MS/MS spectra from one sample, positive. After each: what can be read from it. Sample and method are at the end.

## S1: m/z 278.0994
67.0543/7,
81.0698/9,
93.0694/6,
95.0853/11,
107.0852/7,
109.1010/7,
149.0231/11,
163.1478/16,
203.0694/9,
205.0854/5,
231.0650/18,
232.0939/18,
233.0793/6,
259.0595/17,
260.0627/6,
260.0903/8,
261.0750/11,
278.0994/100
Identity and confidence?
Ion formula probably C12H17NNaO5+. A better scan would help confirm this. Estimated probability 0.79. Retention 2.4 min.
Peaks:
- m/z 278.0994 C12H17NNaO5+ precursor
- m/z 232.0939 C11H15NNaO3+ (CH2O2 lost)
- m/z 205.0854 C12H13O3+ (H4NNaO2 lost)
- m/z 203.0694 C12H11O3+ (H6NNaO2 lost)
- m/z 149.0231 C8H5O3+
- m/z 109.1010 C8H13+
- m/z 107.0852 C8H11+
- m/z 95.0853 C7H11+
- m/z 93.0694 C7H9+
- m/z 81.0698 C6H9+
- m/z 67.0543 C5H7+

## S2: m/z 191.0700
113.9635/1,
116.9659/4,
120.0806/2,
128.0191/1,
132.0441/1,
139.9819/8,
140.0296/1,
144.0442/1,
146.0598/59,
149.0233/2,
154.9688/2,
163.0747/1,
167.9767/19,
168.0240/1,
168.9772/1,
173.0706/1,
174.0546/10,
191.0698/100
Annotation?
Composition C11H11O3+; not identified further. A better scan would help confirm this. Retention 2.4 min.

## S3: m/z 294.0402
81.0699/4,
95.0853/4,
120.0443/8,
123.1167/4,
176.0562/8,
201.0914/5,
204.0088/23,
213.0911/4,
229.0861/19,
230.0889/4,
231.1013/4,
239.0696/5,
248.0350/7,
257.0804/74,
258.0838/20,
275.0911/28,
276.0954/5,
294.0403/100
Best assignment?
Composition C11H13NNaO5S+; not identified further. Another ion of the same compound would help confirm this. Some main peaks are unassigned, so the spectrum may be mixed. Retention 2.4 min.

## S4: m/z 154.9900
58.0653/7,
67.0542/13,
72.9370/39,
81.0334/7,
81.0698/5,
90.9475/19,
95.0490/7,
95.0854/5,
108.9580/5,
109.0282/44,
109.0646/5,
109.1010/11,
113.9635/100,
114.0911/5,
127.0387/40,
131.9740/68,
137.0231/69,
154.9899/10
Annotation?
Probably not a sample metabolite as such: iron adduct ion, FeC4H7N2O+. Estimated probability 0.93. Retention 2.4 min.

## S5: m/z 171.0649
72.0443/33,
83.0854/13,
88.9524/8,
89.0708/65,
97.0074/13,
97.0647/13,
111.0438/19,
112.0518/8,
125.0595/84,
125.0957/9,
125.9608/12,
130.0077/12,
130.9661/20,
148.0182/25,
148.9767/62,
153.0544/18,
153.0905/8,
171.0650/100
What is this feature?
C8H11O4+; most likely C8H10O4 as [M+H]+. No structure assigned. Retention 2.4 min.

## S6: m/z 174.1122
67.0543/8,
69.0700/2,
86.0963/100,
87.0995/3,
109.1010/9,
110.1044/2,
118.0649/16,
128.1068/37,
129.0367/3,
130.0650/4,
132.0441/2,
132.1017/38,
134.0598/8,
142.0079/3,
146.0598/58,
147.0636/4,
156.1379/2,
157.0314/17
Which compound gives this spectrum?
[M+H]+ of C8H15NO3; a weak lead is N-acetyl-l-leucine, CC(=O)NC(CC(C)C)C(=O)O or something close to it. Likely class: Carboxylic acids and derivatives. Estimated probability 0.61. Retention 2.4 min.
Ranked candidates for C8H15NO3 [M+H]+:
- N-acetyl-l-leucine, CC(=O)NC(CC(C)C)C(=O)O (61%)
- N-Acetyl-allo-isoleucine, CCC(C)C(NC(C)=O)C(=O)O (6%)
- N-acetyl-d-norleucine, CCCCC(NC(C)=O)C(=O)O (6%)
- none of these (27%)
Peaks:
- m/z 132.1017 C6H14NO2+ (C2H2O lost)
- m/z 128.1068 C7H14NO+ (CH2O2 lost)
- m/z 86.0963 C5H12N+ (C3H4O3 lost)
- m/z 67.0543 C5H7+

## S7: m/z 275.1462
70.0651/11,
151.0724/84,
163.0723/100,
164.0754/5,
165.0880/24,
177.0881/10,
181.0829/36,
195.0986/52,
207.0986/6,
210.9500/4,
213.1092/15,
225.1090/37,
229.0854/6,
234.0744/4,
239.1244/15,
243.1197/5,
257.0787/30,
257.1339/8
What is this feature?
Ion formula probably C9H19N6O4+. Estimated probability 0.61. Retention 2.4 min.
Ranked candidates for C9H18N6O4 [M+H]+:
- COCN(CO)c1nc(N)nc(N(CO)COC)n1 (in silico) (9%)
- COCN(COC)c1nc(N)nc(N(CO)CO)n1 (7%)
- COCNc1nc(NCOC)nc(N(CO)CO)n1 (4%)
- none of these (80%)
Peaks:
- m/z 243.1197 C8H15N6O3+ (CH4O lost)
- m/z 239.1244 C9H15N6O2+ (2 H2O lost)
- m/z 225.1090 C8H13N6O2+ (CH6O2 lost)
- m/z 213.1092 C7H13N6O2+ (C2H6O2 lost)
- m/z 207.0986 C8H11N6O+ (CH8O3 lost)
- m/z 195.0986 C7H11N6O+ (C2H8O3 lost)
- m/z 181.0829 C6H9N6O+ (C3H10O3 lost)
- m/z 177.0881 C7H9N6+ (C2H10O4 lost)
- m/z 165.0880 C6H9N6+
- m/z 163.0723 C6H7N6+
- m/z 70.0651 C4H8N+

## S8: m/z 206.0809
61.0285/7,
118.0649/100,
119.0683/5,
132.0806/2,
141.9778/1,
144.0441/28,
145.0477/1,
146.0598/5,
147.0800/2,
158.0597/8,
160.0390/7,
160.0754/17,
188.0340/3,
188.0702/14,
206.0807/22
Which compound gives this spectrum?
Tentatively 1-(3-indolyl)-2R,3-dihydroxypropan-1-one, O=C(c1c[nH]c2ccccc12)C(O)CO (C11H11NO3, [M+H]+). Likely class: Indoles and derivatives. Estimated probability 0.70. Retention 2.5 min.
Ranked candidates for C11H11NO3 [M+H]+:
- 1-(3-indolyl)-2R,3-dihydroxypropan-1-one, O=C(c1c[nH]c2ccccc12)C(O)CO (70%)
- none of these (30%)
Peaks:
- m/z 206.0807 C11H12NO3+ precursor
- m/z 188.0702 C11H10NO2+ (H2O lost)
- m/z 160.0754 C10H10NO+ (CH2O2 lost)
- m/z 160.0390 C9H6NO2+ (C2H6O lost)
- m/z 158.0597 C10H8NO+ (CH4O2 lost)
- m/z 146.0598 C9H8NO+ (C2H4O2 lost)
- m/z 144.0441 C9H6NO+ (C2H6O2 lost)
- m/z 118.0649 C8H8N+ (C3H4O3 lost)
- m/z 61.0285 C2H5O2+

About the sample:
Organism: Alternaria
Mass spectrometer: Q Exactive
Study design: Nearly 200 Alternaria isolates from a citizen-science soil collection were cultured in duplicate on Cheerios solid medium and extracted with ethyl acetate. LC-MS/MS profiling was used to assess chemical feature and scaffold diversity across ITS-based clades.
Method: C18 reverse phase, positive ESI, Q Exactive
Material: fungal culture extract
Extract: ethyl acetate
Time: 3 weeks
Data set: Chemical and Genetic Fungal Diversity
